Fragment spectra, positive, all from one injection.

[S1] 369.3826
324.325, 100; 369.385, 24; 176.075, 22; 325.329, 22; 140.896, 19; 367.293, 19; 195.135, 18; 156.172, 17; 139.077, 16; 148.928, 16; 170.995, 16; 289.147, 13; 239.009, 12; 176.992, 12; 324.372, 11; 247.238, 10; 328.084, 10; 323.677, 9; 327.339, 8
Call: Best ion formula, uncertain: C23H49N2O+. Retention 501 s.

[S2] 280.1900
224.127, 100 C12H18NO3+; 195.088, 43; 150.091, 40 C9H12NO+; 280.192, 37 precursor; 225.127, 33; 194.079, 24 C10H12NO3+; 119.082, 23; 136.114, 22; 130.053, 15; 251.155, 15; 110.095, 14 C7H12N+; 93.073, 13; 109.065, 13 C7H9O+; 121.064, 13 C8H9O+; 146.190, 13; 202.043, 13; 56.934, 12; 151.049, 12; 194.109, 12; 149.028, 12; 153.054, 12 C8H9O3+; 195.113, 12; 91.065, 11; 117.069, 11 C9H9+; 127.053, 11 C10H7+; 164.110, 11; 186.006, 11; 126.042, 11
Call: Best ion formula, uncertain: C16H26NO3+. Retention 409 s.

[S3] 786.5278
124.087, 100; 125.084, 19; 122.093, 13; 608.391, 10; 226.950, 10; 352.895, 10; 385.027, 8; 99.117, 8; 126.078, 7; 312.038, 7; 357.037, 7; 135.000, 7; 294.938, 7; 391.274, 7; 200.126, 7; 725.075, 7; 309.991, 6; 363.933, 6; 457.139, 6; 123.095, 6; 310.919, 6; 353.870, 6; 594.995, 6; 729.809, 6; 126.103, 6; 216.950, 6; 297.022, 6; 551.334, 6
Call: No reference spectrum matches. No formula scored well. By mass alone: 99.117 C7H15+. Retention 787 s.

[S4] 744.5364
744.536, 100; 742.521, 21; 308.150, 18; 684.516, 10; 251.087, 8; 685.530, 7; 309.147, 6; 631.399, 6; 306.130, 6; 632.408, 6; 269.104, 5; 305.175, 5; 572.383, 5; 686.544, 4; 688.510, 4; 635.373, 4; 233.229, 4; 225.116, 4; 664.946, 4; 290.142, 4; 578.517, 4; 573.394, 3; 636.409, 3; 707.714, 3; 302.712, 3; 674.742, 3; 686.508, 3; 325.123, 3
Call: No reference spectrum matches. No formula scored well. Neutral losses: C2H4O2 to 684.516. Retention 675 s.

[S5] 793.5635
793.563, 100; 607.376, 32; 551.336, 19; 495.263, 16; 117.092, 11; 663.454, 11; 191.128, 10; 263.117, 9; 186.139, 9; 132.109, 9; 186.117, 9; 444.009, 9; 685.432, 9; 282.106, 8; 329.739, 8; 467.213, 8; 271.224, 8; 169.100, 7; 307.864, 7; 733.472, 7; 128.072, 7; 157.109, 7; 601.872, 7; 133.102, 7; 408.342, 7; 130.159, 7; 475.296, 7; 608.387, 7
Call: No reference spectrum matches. No formula scored well. By mass alone: 133.102 C10H13+, 130.159 C8H20N+. Retention 545 s.

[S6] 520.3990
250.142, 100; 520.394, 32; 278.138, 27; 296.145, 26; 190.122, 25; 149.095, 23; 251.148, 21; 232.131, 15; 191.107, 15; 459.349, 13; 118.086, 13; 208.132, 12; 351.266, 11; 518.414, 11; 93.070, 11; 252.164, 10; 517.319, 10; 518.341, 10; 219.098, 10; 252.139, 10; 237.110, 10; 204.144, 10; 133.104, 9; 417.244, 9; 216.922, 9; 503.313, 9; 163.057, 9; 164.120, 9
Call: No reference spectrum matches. No formula scored well. By mass alone: 118.086 C5H12NO2+, 93.070 C7H9+. Retention 614 s.

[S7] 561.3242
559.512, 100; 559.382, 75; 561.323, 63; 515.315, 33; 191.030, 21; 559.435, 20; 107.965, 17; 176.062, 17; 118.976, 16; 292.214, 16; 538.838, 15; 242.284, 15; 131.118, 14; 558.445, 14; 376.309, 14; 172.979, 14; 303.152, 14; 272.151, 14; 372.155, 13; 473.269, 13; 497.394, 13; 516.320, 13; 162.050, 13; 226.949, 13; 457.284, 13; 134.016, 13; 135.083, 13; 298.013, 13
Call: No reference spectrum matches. No formula scored well. Neutral losses: CH2O2 to 515.315. By mass alone: 131.118 C6H15N2O+. Retention 734 s.

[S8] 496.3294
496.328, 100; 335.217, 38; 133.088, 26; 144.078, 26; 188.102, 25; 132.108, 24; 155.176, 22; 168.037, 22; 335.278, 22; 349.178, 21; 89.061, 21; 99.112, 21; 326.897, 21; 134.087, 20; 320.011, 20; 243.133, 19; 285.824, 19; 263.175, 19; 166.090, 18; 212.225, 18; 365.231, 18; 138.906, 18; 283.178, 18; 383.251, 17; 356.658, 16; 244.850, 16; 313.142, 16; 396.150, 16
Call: Best ion formula, uncertain: C27H46NO7+. The call may need more than this one scan. Much of the strong signal is not assigned to this ion. Retention 535 s.

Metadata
Organism listed for the study: Homo sapiens
MS platform: maXis
Preparation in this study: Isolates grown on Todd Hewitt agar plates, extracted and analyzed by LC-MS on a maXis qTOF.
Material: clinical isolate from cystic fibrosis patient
Medium: Todd Hewitt agar
Study: CF Strains Todd Hewitt Agar
Accession: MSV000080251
